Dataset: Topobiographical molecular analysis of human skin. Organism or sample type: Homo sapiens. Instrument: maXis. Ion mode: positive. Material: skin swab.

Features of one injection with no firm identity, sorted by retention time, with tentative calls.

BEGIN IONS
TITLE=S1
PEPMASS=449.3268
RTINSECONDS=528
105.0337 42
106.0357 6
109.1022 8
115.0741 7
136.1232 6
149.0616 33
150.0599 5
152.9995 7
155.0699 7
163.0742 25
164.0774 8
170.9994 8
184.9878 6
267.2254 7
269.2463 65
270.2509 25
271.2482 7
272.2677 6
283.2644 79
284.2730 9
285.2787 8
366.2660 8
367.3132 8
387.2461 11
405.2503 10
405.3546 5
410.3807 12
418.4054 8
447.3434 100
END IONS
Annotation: The ion is C27H45O5+. Likely class: Benzene and substituted derivatives. A better scan would help confirm this.
Annotated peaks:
  285.2787 C18H37O2+ loss of C9H8O3
  283.2644 C18H35O2+ loss of C9H10O3
  269.2463 C17H33O2+ loss of C10H12O3
  163.0742 C10H11O2+
  155.0699 C8H11O3+
  115.0741 C6H11O2+
  109.1022 C8H13+
  105.0337 C7H5O+

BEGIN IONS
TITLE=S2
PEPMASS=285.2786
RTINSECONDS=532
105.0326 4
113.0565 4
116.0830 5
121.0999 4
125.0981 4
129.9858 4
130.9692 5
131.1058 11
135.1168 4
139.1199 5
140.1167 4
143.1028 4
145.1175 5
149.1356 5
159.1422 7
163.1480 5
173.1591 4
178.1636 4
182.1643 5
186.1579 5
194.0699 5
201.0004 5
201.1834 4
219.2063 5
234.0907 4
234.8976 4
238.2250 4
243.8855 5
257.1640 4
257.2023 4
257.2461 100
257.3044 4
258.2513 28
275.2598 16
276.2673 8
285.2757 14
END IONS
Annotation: Tentatively ethyl hexadecanoate, CCCCCCCCCCCCCCCC(=O)OCC or a related isomer (C18H36O2, [M+H]+). Likely class: Fatty Acyls.
Annotated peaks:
  285.2757 C18H37O2+ precursor
  257.2461 C16H33O2+ loss of C2H4
  201.1834 C12H25O2+ loss of C6H12
  131.1058 C7H15O2+ loss of C11H22
  121.0999 C9H13+ loss of C9H24O2
Possible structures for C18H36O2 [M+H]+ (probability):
  ethyl hexadecanoate, CCCCCCCCCCCCCCCC(=O)OCC: 0.58
  other: 0.42

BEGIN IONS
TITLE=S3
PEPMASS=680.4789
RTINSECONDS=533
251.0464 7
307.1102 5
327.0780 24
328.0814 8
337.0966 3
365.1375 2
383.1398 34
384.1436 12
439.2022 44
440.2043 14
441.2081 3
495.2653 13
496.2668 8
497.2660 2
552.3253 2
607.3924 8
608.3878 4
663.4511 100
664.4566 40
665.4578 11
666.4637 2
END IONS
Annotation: [M+NH4]+ of C42H63O4P, probably Tris(2,4-di-tert-butylphenyl)phosphate, CC(C)(C)c1ccc(OP(=O)(Oc2ccc(C(C)(C)C)cc2C(C)(C)C)Oc2ccc(C(C)(C)C)cc2C(C)(C)C)c(C(C)(C)C)c1.
Annotated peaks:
  663.4511 C42H64O4P+ loss of NH3
  607.3924 C38H56O4P+ loss of C4H11N
  495.2653 C30H40O4P+ loss of C12H27N
  439.2022 C26H32O4P+
  383.1398 C22H24O4P+
Possible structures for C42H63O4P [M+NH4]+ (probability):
  Tris(2,4-di-tert-butylphenyl)phosphate, CC(C)(C)c1ccc(OP(=O)(Oc2ccc(C(C)(C)C)cc2C(C)(C)C)Oc2ccc(C(C)(C)C)cc2C(C)(C)C)c(C(C)(C)C)c1: 0.84
  other: 0.16

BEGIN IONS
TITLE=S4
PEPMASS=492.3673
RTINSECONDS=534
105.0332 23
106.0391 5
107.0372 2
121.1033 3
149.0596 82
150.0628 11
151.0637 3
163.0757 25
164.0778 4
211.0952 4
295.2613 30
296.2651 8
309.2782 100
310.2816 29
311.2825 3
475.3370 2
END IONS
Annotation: Tentatively 2-[2-[(Z)-octadec-9-enoyl]oxyethoxy]ethyl benzoate, CCCCCCCCC=CCCCCCCCC(=O)OCCOCCOC(=O)c1ccccc1 or a related isomer (C29H46O5, [M+NH4]+).
Annotated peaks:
  309.2782 C20H37O2+ loss of C9H13NO3
  295.2613 C19H35O2+ loss of C10H15NO3
  211.0952 C11H15O4+
  163.0757 C10H11O2+
  149.0596 C9H9O2+
  105.0332 C7H5O+
Possible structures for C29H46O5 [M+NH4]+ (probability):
  2-[2-[(Z)-octadec-9-enoyl]oxyethoxy]ethyl benzoate, CCCCCCCCC=CCCCCCCCC(=O)OCCOCCOC(=O)c1ccccc1: 0.66
  other: 0.34

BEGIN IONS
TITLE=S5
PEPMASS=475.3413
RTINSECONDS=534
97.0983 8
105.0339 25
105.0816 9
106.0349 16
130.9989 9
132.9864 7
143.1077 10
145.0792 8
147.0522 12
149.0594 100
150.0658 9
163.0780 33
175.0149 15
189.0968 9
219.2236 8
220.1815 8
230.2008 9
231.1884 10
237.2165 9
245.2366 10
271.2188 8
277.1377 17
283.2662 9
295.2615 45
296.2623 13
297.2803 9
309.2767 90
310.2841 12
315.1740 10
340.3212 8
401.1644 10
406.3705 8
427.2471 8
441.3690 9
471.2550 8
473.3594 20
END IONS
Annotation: Tentatively 2-[2-[(Z)-octadec-9-enoyl]oxyethoxy]ethyl benzoate, CCCCCCCCC=CCCCCCCCC(=O)OCCOCCOC(=O)c1ccccc1 or a related isomer (C29H46O5, [M+H]+).
Annotated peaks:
  309.2767 C20H37O2+ loss of C9H10O3
  297.2803 C19H37O2+ loss of C10H10O3
  295.2615 C19H35O2+ loss of C10H12O3
  149.0594 C9H9O2+
  143.1077 C8H15O2+
  105.0339 C7H5O+
Possible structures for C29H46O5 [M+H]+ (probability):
  2-[2-[(Z)-octadec-9-enoyl]oxyethoxy]ethyl benzoate, CCCCCCCCC=CCCCCCCCC(=O)OCCOCCOC(=O)c1ccccc1: 0.56
  other: 0.44

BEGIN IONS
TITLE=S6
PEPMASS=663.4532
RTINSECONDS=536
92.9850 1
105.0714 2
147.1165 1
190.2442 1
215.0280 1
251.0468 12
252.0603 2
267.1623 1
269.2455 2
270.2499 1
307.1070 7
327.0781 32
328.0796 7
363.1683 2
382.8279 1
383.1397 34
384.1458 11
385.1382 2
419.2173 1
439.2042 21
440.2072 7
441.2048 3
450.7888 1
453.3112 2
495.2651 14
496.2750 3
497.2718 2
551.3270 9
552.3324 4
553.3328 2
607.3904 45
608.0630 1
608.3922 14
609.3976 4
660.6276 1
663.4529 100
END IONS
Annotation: [M+H]+ of C42H63O4P, probably Tris(2,4-di-tert-butylphenyl)phosphate, CC(C)(C)c1ccc(OP(=O)(Oc2ccc(C(C)(C)C)cc2C(C)(C)C)Oc2ccc(C(C)(C)C)cc2C(C)(C)C)c(C(C)(C)C)c1. Likely class: Organic phosphoric acids and derivatives.
Annotated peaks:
  663.4529 C42H64O4P+ precursor
  607.3904 C38H56O4P+ loss of C4H8
  551.3270 C34H48O4P+ loss of C8H16
  495.2651 C30H40O4P+ loss of C12H24
  439.2042 C26H32O4P+
  383.1397 C22H24O4P+
Possible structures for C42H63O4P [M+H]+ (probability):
  Tris(2,4-di-tert-butylphenyl)phosphate, CC(C)(C)c1ccc(OP(=O)(Oc2ccc(C(C)(C)C)cc2C(C)(C)C)Oc2ccc(C(C)(C)C)cc2C(C)(C)C)c(C(C)(C)C)c1: 0.74
  other: 0.26

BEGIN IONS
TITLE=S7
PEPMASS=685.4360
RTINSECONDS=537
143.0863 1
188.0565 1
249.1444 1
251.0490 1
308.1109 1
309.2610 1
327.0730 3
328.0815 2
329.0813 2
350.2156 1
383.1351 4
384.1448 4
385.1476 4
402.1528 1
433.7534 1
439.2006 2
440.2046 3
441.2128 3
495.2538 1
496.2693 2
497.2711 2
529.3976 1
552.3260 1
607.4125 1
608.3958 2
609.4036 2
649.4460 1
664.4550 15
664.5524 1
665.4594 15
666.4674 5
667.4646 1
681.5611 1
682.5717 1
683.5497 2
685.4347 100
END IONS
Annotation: The ion is C42H63NaO4P+. Another ion of the same compound would help confirm this.

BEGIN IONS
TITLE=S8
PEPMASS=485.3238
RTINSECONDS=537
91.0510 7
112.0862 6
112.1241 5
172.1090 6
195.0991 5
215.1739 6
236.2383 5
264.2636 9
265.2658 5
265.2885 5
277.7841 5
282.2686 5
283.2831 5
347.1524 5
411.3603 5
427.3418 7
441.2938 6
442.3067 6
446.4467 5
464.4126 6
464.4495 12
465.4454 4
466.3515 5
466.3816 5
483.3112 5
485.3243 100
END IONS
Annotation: The ion is C28H46NaO5+. Another ion of the same compound would help confirm this.

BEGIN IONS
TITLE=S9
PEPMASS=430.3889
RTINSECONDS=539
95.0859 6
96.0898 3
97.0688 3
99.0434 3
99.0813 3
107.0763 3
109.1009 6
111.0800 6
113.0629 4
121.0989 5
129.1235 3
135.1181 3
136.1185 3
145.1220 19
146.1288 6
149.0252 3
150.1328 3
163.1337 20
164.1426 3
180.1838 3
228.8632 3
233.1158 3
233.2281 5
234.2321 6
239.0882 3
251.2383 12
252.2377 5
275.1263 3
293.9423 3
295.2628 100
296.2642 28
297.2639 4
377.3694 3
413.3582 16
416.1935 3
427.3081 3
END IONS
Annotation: Ion formula probably C25H52NO4+. Much of the strong signal is not assigned to this ion.

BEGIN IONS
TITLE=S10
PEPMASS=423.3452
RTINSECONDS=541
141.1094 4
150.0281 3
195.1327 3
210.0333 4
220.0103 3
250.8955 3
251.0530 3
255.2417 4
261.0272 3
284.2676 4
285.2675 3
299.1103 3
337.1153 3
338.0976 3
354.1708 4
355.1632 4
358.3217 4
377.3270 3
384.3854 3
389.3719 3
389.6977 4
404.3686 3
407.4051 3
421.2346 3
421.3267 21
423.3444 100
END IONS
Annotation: The ion is C24H48NaO4+. Another ion of the same compound would help confirm this.

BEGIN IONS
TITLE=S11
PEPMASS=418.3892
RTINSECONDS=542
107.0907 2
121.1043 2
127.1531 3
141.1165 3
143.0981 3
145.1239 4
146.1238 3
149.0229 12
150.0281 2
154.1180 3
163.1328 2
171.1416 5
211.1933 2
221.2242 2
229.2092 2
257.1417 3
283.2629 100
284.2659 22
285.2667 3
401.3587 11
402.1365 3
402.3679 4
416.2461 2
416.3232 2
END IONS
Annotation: The ion is C24H52NO4+. Much of the strong signal is not assigned to this ion.

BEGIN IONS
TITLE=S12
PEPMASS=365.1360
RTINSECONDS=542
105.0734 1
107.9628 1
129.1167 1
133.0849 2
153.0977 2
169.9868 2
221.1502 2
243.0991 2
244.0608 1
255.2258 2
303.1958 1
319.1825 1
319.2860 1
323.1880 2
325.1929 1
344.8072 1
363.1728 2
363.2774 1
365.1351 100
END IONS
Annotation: Ion formula probably C20H22NaO5+. A better scan would help confirm this.

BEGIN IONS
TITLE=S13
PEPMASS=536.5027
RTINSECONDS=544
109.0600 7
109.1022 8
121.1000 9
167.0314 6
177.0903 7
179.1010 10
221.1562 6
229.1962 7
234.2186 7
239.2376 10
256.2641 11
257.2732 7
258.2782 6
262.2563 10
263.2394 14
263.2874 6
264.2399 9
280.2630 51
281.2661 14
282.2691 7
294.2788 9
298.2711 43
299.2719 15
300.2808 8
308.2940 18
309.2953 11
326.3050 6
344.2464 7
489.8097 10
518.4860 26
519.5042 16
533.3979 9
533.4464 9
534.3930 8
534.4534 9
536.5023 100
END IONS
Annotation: Tentatively the lipid Cer 34:2;O2 (C34H65NO3, [M+H]+).
Annotated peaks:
  536.5023 C34H66NO3+ precursor
  518.4860 C34H64NO2+ loss of H2O
  326.3050 C20H40NO2+
  308.2940 C20H38NO+
  298.2711 C18H36NO2+
  294.2788 C19H36NO+
  280.2630 C18H34NO+
  258.2782 C16H36NO+
  256.2641 C16H34NO+
  239.2376 C16H31O+
  234.2186 C16H28N+
  229.1962 C17H25+
  177.0903 C11H13O2+
  121.1000 C9H13+
  109.1022 C8H13+

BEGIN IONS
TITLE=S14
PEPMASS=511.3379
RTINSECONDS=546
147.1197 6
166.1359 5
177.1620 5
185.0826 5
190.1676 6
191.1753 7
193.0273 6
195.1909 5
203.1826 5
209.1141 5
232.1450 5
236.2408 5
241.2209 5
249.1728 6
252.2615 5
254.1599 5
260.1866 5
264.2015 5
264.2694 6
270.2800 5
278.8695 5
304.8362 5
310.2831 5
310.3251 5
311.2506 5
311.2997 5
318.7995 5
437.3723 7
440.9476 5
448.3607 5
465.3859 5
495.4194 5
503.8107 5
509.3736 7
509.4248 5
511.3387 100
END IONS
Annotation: Ion formula probably C30H48NaO5+. Another ion of the same compound would help confirm this.

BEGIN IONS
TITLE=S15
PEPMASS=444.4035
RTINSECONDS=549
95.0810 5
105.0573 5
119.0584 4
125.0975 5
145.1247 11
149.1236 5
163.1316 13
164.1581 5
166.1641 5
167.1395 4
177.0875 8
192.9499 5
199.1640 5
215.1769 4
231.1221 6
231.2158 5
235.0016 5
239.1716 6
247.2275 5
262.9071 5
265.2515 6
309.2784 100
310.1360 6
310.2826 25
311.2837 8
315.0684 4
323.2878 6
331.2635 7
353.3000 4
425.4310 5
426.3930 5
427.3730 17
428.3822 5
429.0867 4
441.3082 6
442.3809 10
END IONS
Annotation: The ion is C26H54NO4+. A better scan would help confirm this. Much of the strong signal is not assigned to this ion.

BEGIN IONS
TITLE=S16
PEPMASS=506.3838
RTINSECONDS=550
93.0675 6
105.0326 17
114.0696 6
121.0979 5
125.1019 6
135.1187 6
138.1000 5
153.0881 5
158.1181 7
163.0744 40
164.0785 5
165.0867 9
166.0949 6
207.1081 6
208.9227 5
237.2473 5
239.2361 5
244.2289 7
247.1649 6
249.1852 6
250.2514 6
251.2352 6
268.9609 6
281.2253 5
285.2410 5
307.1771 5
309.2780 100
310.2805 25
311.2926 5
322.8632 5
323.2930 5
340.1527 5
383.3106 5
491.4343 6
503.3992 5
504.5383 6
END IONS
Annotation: Ion formula probably C30H52NO5+.
Annotated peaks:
  383.3106 C23H43O4+ loss of C7H9NO
  323.2930 C21H39O2+ loss of C9H13NO3
  311.2926 C20H39O2+ loss of C10H13NO3
  309.2780 C20H37O2+ loss of C10H15NO3
  285.2410 C17H33O3+
  251.2352 C17H31O+
  250.2514 C17H32N+
  249.1852 C16H25O2+
  239.2361 C16H31O+
  163.0744 C10H11O2+
  158.1181 C8H16NO2+
  105.0326 C7H5O+
  93.0675 C7H9+
Possible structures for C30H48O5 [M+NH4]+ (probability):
  Asiatic Acid, CC1CCC2(C(=O)O)CCC3(C)C(=CCC4C5(C)CC(O)C(O)C(C)(CO)C5CCC43C)C2C1C: 0.11
  euscaphic acid, CC1CCC2(C(=O)O)CCC3(C)C(=CCC4C5(C)CC(O)C(O)C(C)(C)C5CCC43C)C2C1(C)O: 0.06
  CC1CCC2(C)CCC3(C)C(=CCC4C5(C)CC(O)C(O)C(C)(C(=O)O)C5CCC43C)C2C1(C)O: 0.04
  other: 0.79
